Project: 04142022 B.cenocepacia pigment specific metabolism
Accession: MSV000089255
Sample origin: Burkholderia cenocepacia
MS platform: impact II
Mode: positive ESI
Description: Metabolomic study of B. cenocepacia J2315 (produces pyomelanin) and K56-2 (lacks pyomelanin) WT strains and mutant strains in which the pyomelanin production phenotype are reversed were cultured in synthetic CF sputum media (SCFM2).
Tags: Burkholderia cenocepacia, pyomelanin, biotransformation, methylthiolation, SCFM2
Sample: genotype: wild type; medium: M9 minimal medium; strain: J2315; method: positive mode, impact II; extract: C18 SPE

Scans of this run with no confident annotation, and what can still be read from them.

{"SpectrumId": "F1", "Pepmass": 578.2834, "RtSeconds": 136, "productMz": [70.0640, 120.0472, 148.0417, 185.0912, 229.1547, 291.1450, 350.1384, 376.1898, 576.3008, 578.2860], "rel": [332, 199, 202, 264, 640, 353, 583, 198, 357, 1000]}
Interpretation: C24H44N5O9S+; most likely C24H43N5O9S as [M+H]+. No structure assigned. Class: Polypeptides.
Assigned peaks: 70.0640 = C4H8N+; 120.0472 = C4H10NOS+; 148.0417 = C5H10NO2S+; 185.0912 = C8H13N2O3+; 291.1450 = C16H21NO4+•; 578.2860 = precursor

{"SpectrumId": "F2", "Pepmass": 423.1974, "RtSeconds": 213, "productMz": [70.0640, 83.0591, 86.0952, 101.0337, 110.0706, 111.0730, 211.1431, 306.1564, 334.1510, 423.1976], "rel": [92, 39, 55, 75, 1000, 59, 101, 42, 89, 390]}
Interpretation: By mass alone: 110.0706 C5H8N3+, 101.0337 C3H5N2O2+. Often a marker: 110.0706 (histidine immonium); isomers are possible. Tentative formulas, best first: C18H27N6O6+ 0.12.

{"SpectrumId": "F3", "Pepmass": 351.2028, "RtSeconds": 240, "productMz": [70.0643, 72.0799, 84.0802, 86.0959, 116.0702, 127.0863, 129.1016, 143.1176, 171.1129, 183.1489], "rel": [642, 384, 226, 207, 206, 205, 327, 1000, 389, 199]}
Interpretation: By mass alone: 143.1176 C7H15N2O+, 129.1016 C6H13N2O+, 127.0863 C6H11N2O+, 116.0702 C5H10NO2+, 86.0959 C5H12N+, 84.0802 C5H10N+, 72.0799 C4H10N+, 70.0643 C4H8N+. Often a marker: 86.0959 (leucine or isoleucine immonium), 84.0802 (lysine or pipecolate immonium), 70.0643 (proline immonium); isomers are possible.
